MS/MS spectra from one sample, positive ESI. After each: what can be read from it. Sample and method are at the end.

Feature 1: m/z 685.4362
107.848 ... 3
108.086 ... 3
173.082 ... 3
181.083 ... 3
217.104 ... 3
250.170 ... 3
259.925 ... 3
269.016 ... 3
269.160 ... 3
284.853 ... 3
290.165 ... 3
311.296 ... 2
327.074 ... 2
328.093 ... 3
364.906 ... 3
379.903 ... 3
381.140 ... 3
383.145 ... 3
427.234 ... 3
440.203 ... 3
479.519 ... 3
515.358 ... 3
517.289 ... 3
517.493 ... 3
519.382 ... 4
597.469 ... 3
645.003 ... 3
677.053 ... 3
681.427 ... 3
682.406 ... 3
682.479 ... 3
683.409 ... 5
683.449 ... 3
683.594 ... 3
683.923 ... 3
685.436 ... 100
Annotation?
Ion formula C42H63NaO4P+; adduct and structure open. This ion alone may not settle the call. RT 519 s.

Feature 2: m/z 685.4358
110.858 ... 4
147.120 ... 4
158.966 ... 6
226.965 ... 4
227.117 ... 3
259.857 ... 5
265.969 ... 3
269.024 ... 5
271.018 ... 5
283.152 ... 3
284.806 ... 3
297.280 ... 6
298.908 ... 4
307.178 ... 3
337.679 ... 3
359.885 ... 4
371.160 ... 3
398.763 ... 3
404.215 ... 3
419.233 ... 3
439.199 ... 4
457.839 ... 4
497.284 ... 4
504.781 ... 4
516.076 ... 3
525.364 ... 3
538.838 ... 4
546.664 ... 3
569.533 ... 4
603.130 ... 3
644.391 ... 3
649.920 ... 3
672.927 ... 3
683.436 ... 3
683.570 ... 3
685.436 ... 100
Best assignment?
Ion formula C42H63NaO4P+; adduct and structure open. This ion alone may not settle the call. RT 521 s.

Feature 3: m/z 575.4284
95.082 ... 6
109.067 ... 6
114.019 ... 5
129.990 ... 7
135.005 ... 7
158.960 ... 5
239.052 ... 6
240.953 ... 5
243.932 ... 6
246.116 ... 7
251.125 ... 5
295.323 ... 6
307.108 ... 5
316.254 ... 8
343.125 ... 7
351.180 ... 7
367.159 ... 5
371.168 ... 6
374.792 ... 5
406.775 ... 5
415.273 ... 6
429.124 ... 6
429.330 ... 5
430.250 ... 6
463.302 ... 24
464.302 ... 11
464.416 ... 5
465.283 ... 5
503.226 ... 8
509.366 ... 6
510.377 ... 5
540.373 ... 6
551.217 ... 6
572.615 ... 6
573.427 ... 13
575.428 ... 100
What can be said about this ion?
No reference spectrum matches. No confident formula. By mass alone: 114.019 C4H4NO3+, 109.067 C7H9O+. RT 529 s.

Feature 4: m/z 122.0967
106.065 ... 96 (C7H8N+ loss of CH4)
107.073 ... 100
108.074 ... 17
122.096 ... 29 (C8H12N+ precursor)
What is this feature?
Tentatively N,N-Dimethylaniline, CN(C)c1ccccc1 (C8H11N, [M+H]+). RT 532 s.
Possible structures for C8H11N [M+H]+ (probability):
- N,N-Dimethylaniline, CN(C)c1ccccc1 0.66
- other 0.34

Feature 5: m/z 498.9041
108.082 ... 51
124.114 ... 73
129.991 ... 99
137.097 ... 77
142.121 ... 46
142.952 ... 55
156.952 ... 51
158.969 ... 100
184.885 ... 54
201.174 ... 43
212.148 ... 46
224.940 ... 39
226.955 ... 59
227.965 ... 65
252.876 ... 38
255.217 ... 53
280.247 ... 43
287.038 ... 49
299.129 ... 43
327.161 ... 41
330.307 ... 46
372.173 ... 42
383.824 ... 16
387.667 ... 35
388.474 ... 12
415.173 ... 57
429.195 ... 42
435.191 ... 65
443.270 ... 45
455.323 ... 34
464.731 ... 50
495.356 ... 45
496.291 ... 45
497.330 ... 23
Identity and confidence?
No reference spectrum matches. No confident formula. By mass alone: 124.114 C8H14N+, 108.082 C7H10N+. RT 534 s.

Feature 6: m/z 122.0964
105.939 ... 17
105.966 ... 13
106.065 ... 100 (C7H8N+ loss of CH4)
107.072 ... 89
108.076 ... 23
108.941 ... 4
120.083 ... 16
122.100 ... 38
Identity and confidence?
Tentatively N,N-Dimethylaniline, CN(C)c1ccccc1 (C8H11N, [M+H]+). Class: Pyridines and derivatives. RT 535 s.
Possible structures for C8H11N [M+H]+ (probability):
- N,N-Dimethylaniline, CN(C)c1ccccc1 0.58
- 2,4,6-Trimethylpyridine, Cc1cc(C)nc(C)c1 0.05
- other 0.37

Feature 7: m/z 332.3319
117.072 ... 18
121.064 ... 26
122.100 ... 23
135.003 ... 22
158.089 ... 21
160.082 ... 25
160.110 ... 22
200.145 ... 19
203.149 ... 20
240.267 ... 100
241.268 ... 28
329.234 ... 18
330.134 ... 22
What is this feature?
[M]+ of C23H42N: Benzyl-dimethyl-tetradecylammonium, CCCCCCCCCCCCCC[N+](C)(C)Cc1ccccc1, or an isomer much like it. Some main peaks are unassigned, so the spectrum may be mixed. RT 535 s.

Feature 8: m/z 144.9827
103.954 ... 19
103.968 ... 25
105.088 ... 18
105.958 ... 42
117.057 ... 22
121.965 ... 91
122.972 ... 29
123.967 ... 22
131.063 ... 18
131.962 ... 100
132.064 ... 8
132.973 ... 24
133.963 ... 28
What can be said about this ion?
Reads as inorganic or metal-containing ion. A better scan would help confirm this. RT 538 s.

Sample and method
Instrument: maXis
Study design: Spectral library of NIH Natural Product Library compounds, each acquired as a single pure compound at 10 µM in methanol by LC-MS/MS. There is no biological comparison; the runs serve as reference spectra.
Method: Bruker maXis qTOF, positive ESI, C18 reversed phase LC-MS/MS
Run type: standard
Material: natural product library compound MLS001048998
Dataset: NIH Natural Products Library
